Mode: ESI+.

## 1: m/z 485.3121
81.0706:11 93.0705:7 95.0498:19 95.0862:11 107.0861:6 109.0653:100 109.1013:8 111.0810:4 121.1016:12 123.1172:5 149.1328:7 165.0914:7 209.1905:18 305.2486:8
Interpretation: Best ion formula, uncertain: C26H45O8+. RT 13.6 min.
Peak formulas, by exact mass: 305.2486 = C20H33O2+; 209.1905 = C14H25O+; 165.0914 = C10H13O2+; 149.1328 = C11H17+; 123.1172 = C9H15+; 121.1016 = C9H13+; 111.0810 = C7H11O+; 109.1013 = C8H13+; 109.0653 = C7H9O+; 107.0861 = C8H11+; 95.0862 = C7H11+; 95.0498 = C6H7O+; 93.0705 = C7H9+; 81.0706 = C6H9+

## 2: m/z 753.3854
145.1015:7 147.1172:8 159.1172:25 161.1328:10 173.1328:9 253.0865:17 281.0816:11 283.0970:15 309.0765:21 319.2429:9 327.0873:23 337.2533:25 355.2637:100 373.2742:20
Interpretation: Tentative formulas, best first: C42H57O12+ (100% of fragment height). Top candidate: [M+H]+ of C42H56O12. Assuming C42H57O12+: peaks explained: 373.2742 C24H37O3+, 355.2637 C24H35O2+, 337.2533 C24H33O+, 327.0873 C18H15O6+, 319.2429 C24H31+, 309.0765 C18H13O5+, 283.0970 C17H15O4+, 281.0816 C17H13O4+, 253.0865 C16H13O3+, 173.1328 C13H17+, 161.1328 C12H17+, 159.1172 C12H15+, 147.1172 C11H15+, 145.1015 C11H13+. RT 13.6 min.

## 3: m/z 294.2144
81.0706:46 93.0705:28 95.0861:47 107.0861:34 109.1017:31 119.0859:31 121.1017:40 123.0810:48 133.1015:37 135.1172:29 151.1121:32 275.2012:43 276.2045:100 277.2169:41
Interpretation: Ion formula C18H29O3+; adduct and structure open. The selected precursor is its M+1 isotope peak. RT 13.8 min.

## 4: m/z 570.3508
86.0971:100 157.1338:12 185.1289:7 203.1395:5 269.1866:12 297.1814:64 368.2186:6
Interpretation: Small ions: 86.0971 C5H12N+. RT 13.8 min.

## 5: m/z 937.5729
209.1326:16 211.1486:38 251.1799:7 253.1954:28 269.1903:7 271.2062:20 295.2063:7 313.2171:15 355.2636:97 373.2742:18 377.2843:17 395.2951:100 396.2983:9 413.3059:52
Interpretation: Unassigned. RT 14.1 min.

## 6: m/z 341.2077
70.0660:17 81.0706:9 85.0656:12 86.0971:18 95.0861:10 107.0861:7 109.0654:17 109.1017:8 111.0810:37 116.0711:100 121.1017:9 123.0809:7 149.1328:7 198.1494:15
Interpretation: Best ion formula, uncertain: C17H29N2O5+. RT 14.2 min.
Peak formulas, by exact mass: 198.1494 = C11H20NO2+; 149.1328 = C11H17+; 123.0809 = C8H11O+; 121.1017 = C9H13+; 116.0711 = C5H10NO2+; 111.0810 = C7H11O+; 109.1017 = C8H13+; 109.0654 = C7H9O+; 107.0861 = C8H11+; 95.0861 = C7H11+; 86.0971 = C5H12N+; 85.0656 = C5H9O+; 81.0706 = C6H9+; 70.0660 = C4H8N+

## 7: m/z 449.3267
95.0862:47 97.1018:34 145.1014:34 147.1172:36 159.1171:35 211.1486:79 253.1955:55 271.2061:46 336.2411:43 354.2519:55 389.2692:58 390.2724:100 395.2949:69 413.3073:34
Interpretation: Ion formula C27H45O5+; adduct and structure open. RT 14.3 min.
Candidates, with the chance of each: CC(CCCC(C)C1C(O)CC2C3C(O)CC4CC(O)CCC4(C)C3CC(O)C21C)C(=O)O as [M+H-H2O]+: 15%; 7beta,12alpha-Dihydroxy-3-oxo-5beta-cholestan-26-oic acid, CC(CCCC(C)C1CCC2C3C(O)CC4CC(=O)CCC4(C)C3CC(O)C12C)C(=O)O as [M+H]+: 7%; not listed: 78%
Peak formulas, by exact mass: 413.3073 = C27H41O3+ loss of 2 H2O; 395.2949 = C27H39O2+ loss of 3 H2O; 389.2692 = C24H37O4+ loss of C3H8O; 271.2061 = C19H27O+; 211.1486 = C16H19+; 159.1171 = C12H15+; 147.1172 = C11H15+; 145.1014 = C11H13+; 97.1018 = C7H13+; 95.0862 = C7H11+

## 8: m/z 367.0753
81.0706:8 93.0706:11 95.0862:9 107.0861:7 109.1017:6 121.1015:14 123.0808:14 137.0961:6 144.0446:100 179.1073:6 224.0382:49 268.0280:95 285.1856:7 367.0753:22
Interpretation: Small ions: 121.1015 C9H13+, 109.1017 C8H13+, 107.0861 C8H11+, 95.0862 C7H11+, 93.0706 C7H9+, 81.0706 C6H9+. Tentative formulas, best first: C19H15N2O4S+ (90% of fragment height). RT 14.3 min.

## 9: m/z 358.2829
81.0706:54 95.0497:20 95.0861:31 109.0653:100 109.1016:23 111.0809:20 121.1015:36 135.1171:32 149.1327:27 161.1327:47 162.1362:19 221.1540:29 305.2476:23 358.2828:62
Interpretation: Small ions: 161.1327 C12H17+, 149.1327 C11H17+, 135.1171 C10H15+, 121.1015 C9H13+, 111.0809 C7H11O+, 109.1016 C8H13+, 109.0653 C7H9O+, 95.0861 C7H11+, 95.0497 C6H7O+, 81.0706 C6H9+. RT 14.3 min.

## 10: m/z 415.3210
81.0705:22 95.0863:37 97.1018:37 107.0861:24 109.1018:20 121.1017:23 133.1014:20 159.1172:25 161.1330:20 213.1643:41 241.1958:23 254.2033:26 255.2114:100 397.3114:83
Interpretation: Neutral losses: H2O to 397.3114. Small ions: 161.1330 C12H17+, 159.1172 C12H15+, 133.1014 C10H13+, 121.1017 C9H13+, 109.1018 C8H13+, 107.0861 C8H11+, 97.1018 C7H13+, 95.0863 C7H11+, 81.0705 C6H9+. RT 14.6 min.

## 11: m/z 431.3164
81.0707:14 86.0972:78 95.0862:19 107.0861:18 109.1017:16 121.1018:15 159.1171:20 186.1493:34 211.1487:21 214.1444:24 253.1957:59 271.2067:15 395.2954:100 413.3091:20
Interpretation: Neutral losses: 2 H2O to 395.2954. Small ions: 159.1171 C12H15+, 121.1018 C9H13+, 109.1017 C8H13+, 107.0861 C8H11+, 95.0862 C7H11+, 86.0972 C5H12N+, 81.0707 C6H9+. RT 14.8 min.

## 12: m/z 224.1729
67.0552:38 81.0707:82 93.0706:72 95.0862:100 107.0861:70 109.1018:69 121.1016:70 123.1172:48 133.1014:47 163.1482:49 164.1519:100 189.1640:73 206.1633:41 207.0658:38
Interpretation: Ion formula C14H23O2+; adduct and structure open. The selected precursor is its M+1 isotope peak. RT 14.8 min.

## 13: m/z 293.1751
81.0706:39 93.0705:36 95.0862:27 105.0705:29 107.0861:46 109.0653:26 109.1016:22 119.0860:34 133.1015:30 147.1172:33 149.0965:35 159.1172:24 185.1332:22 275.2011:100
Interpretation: Ion formula C17H25O4+; adduct and structure open. RT 14.9 min.
Peak formulas, by exact mass: 185.1332 = C14H17+; 159.1172 = C12H15+; 149.0965 = C10H13O+; 147.1172 = C11H15+; 133.1015 = C10H13+; 119.0860 = C9H11+; 109.1016 = C8H13+; 109.0653 = C7H9O+; 107.0861 = C8H11+; 105.0705 = C8H9+; 95.0862 = C7H11+; 93.0705 = C7H9+; 81.0706 = C6H9+

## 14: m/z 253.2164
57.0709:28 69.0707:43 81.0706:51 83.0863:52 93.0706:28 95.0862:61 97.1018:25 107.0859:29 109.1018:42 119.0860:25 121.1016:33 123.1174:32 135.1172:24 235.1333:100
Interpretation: Ion formula C16H29O2+; adduct and structure open. RT 15.1 min.
Peak formulas, by exact mass: 135.1172 = C10H15+; 123.1174 = C9H15+; 121.1016 = C9H13+; 119.0860 = C9H11+; 109.1018 = C8H13+; 107.0859 = C8H11+; 97.1018 = C7H13+; 95.0862 = C7H11+; 93.0706 = C7H9+; 83.0863 = C6H11+; 81.0706 = C6H9+; 69.0707 = C5H9+; 57.0709 = C4H9+

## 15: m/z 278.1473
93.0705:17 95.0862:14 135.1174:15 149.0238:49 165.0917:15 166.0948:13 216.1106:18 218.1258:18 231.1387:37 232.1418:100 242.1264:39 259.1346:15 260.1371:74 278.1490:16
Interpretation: Best ion formula, uncertain: C16H21O4+. The selected precursor is its M+1 isotope peak. RT 15.1 min.

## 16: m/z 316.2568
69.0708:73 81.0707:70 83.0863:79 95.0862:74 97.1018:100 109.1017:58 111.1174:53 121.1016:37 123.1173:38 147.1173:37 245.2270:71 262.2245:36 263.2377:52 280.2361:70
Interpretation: Best ion formula, uncertain: C18H35O4+. The selected precursor is its M+1 isotope peak. RT 15.1 min.

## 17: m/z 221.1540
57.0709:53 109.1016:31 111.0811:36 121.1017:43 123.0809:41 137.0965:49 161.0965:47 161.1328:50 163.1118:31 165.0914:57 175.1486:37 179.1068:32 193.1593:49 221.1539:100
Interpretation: Ion formula C14H21O2+; adduct and structure open. A better scan would help confirm this. RT 15.2 min.
Peak formulas, by exact mass: 221.1539 = precursor; 193.1593 = C13H21O+ loss of CO; 179.1068 = C11H15O2+ loss of C3H6; 175.1486 = C13H19+ loss of CH2O2; 165.0914 = C10H13O2+ loss of C4H8; 163.1118 = C11H15O+ loss of C3H6O; 161.1328 = C12H17+ loss of C2H4O2; 161.0965 = C11H13O+ loss of C3H8O; 137.0965 = C9H13O+ loss of C5H8O; 123.0809 = C8H11O+ loss of C6H10O; 121.1017 = C9H13+; 111.0811 = C7H11O+; 109.1016 = C8H13+; 57.0709 = C4H9+

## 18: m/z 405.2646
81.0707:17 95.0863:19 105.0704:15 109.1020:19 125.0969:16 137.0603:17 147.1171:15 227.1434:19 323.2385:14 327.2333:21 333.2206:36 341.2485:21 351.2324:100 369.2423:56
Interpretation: C24H37O5+; most likely C24H36O5 as [M+H]+. No structure assigned. RT 15.3 min.
Candidates for C24H36O5 [M+H]+, with the chance of each: 6,7-diketolithocholic acid, CC(CCC(=O)O)C1CCC2C3C(=O)C(=O)C4CC(O)CCC4(C)C3CCC12C: 27%; 3alpha-Hydroxy-1,7-dioxo-5beta-cholan-24-oic Acid, CC(CCC(=O)O)C1CCC2C3C(=O)CC4CC(O)CC(=O)C4(C)C3CCC12C: 10%; 2beta,3beta-Dihydroxy-6-oxo-5alpha-chol-7-en-24-oic acid, CC(CCC(=O)O)C1CCC2C3=CC(=O)C4CC(O)C(O)CC4(C)C3CCC21C: 7%; 3alpha,12alpha-Dihydroxy-6-oxo-5beta-chol-7-en-24-oic Acid, CC(CCC(=O)O)C1CCC2C3=CC(=O)C4CC(O)CCC4(C)C3CC(O)C21C: 5%; CC(CCC(=O)O)C1CCC2C3CCC4=C(O)C(=O)CCC4(C)C3CC(O)C12C: 5%; not listed: 46%
Peak formulas, by exact mass: 369.2423 = C24H33O3+ loss of 2 H2O; 351.2324 = C24H31O2+ loss of 3 H2O; 341.2485 = C23H33O2+ loss of CH2O2 + H2O; 327.2333 = C22H31O2+ loss of C2H6O3; 323.2385 = C23H31O+ loss of CH6O4; 227.1434 = C16H19O+; 147.1171 = C11H15+; 137.0603 = C8H9O2+; 125.0969 = C8H13O+; 109.1020 = C8H13+; 105.0704 = C8H9+; 95.0863 = C7H11+; 81.0707 = C6H9+

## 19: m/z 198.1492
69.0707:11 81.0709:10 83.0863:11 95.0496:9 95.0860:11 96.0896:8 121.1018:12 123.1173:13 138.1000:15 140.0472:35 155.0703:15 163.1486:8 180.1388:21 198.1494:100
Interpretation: Ion formula C11H20NO2+; adduct and structure open. RT 15.3 min.
Peak formulas, by exact mass: 198.1494 = precursor; 180.1388 = C11H18NO+ loss of H2O; 123.1173 = C9H15+ loss of C2H5NO2; 121.1018 = C9H13+ loss of C2H7NO2; 95.0860 = C7H11+; 95.0496 = C6H7O+; 83.0863 = C6H11+; 81.0709 = C6H9+; 69.0707 = C5H9+

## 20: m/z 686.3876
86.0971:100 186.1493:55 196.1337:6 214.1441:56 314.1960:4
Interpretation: Small ions: 86.0971 C5H12N+. Tentative formulas, best first: C36H57NNaO10+ (96% of fragment height). RT 15.3 min.

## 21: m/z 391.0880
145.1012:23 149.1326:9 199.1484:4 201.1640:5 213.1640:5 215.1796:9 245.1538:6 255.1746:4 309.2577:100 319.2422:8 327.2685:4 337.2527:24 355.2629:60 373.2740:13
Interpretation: Small ions: 149.1326 C11H17+, 145.1012 C11H13+. RT 15.4 min.

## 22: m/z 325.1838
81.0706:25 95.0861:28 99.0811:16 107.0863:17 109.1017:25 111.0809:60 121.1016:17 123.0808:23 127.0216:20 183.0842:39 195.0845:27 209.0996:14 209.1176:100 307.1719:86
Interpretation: Best ion formula, uncertain: C18H29O3S+. RT 15.4 min.
Peak formulas, by exact mass: 209.1176 = C12H17O3+; 209.0996 = C12H17OS+; 195.0845 = C11H15OS+; 183.0842 = C10H15OS+; 127.0216 = C6H7OS+; 123.0808 = C8H11O+; 121.1016 = C9H13+; 111.0809 = C7H11O+; 109.1017 = C8H13+; 107.0863 = C8H11+; 99.0811 = C6H11O+; 95.0861 = C7H11+; 81.0706 = C6H9+

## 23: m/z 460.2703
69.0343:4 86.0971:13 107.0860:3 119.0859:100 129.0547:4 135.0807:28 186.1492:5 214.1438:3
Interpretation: Tentative formulas, best first: C26H38NO6+ (92% of fragment height). Assuming C26H38NO6+: assigned ions: 186.1492 C10H20NO2+, 135.0807 C9H11O+, 129.0547 C6H9O3+, 119.0859 C9H11+, 86.0971 C5H12N+, 69.0343 C4H5O+. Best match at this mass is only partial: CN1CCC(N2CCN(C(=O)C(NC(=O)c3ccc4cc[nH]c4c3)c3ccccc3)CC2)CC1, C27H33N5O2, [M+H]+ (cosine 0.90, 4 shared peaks). RT 15.6 min.

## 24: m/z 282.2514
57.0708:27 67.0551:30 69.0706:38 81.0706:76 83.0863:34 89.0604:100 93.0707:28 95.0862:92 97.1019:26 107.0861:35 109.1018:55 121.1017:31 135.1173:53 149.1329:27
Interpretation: Small ions: 81.0706 C6H9+, 69.0706 C5H9+, 67.0551 C5H7+, 57.0708 C4H9+. RT 15.7 min.

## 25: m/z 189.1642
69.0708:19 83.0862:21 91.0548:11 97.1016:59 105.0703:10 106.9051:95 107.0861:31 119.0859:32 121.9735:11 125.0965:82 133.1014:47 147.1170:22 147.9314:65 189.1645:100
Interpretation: Best ion formula, uncertain: C14H21+. RT 15.7 min.
Candidates for C14H22O [M+H-H2O]+, with the chance of each: 2,6-Di-tert-butylphenol, CC(C)(C)c1cccc(C(C)(C)C)c1O: 22%; not listed: 78%
Peak formulas, by exact mass: 189.1645 = precursor; 147.1170 = C11H15+ loss of C3H6; 133.1014 = C10H13+ loss of C4H8; 119.0859 = C9H11+ loss of C5H10; 107.0861 = C8H11+ loss of C6H10; 105.0703 = C8H9+ loss of C6H12; 97.1016 = C7H13+ loss of C7H8; 91.0548 = C7H7+ loss of C7H14; 83.0862 = C6H11+; 69.0708 = C5H9+

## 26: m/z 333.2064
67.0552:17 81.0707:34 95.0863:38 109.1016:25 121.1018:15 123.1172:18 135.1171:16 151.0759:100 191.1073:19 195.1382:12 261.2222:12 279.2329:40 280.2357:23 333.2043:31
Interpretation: [M+H]+ of C20H28O4; a weak lead is 7'-carboxy-gamma-tocotrienol, CC(=CCCC1(C)CCc2cc(O)c(C)c(C)c2O1)CCC(=O)O or something close to it. RT 15.8 min.
Candidates for C20H28O4 [M+H]+, with the chance of each: 7'-carboxy-gamma-tocotrienol, CC(=CCCC1(C)CCc2cc(O)c(C)c(C)c2O1)CCC(=O)O: 41%; CCOC(=O)C(C)=CCCC1(C)CCc2cc(O)c(C)c(C)c2O1: 7%; not listed: 52%
Peak formulas, by exact mass: 333.2043 = precursor; 261.2222 = C18H29O+ loss of C2O3; 195.1382 = C12H19O2+; 191.1073 = C12H15O2+; 151.0759 = C9H11O2+; 135.1171 = C10H15+; 123.1172 = C9H15+; 121.1018 = C9H13+; 109.1016 = C8H13+; 95.0863 = C7H11+; 81.0707 = C6H9+; 67.0552 = C5H7+

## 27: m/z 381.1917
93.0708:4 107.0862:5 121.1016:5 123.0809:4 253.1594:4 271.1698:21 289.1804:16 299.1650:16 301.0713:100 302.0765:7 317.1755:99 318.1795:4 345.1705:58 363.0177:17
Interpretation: C20H29O7+; most likely C20H28O7 as [M+H]+. No structure assigned. RT 16.0 min.
Peak formulas, by exact mass: 345.1705 = C20H25O5+ loss of 2 H2O; 317.1755 = C19H25O4+ loss of CH2O2 + H2O; 299.1650 = C19H23O3+ loss of CH6O4; 289.1804 = C18H25O3+ loss of C2H4O4; 271.1698 = C18H23O2+; 253.1594 = C18H21O+; 121.1016 = C9H13+; 107.0862 = C8H11+

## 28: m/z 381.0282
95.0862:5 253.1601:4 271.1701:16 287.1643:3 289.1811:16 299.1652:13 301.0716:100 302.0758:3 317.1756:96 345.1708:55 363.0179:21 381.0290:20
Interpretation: C16H13O9S+; most likely C16H12O9S as [M+H]+. No structure assigned. Much of the strong signal is not assigned to this ion. RT 16.0 min.

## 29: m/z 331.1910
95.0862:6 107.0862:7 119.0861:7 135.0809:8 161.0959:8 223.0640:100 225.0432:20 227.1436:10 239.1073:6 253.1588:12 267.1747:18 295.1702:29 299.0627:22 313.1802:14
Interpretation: Best ion formula, uncertain: C20H27O4+. Much of the strong signal is not assigned to this ion. RT 16.1 min.

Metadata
Organism: Mus musculus
Mass spectrometer: Q-Exactive
Study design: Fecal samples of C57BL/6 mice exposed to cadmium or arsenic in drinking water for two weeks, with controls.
Sample: time: 2 weeks exposure; strain: C57BL/6; medium: drinking water; material: feces; method: nanoLC Q-Exactive positive DDA
Project: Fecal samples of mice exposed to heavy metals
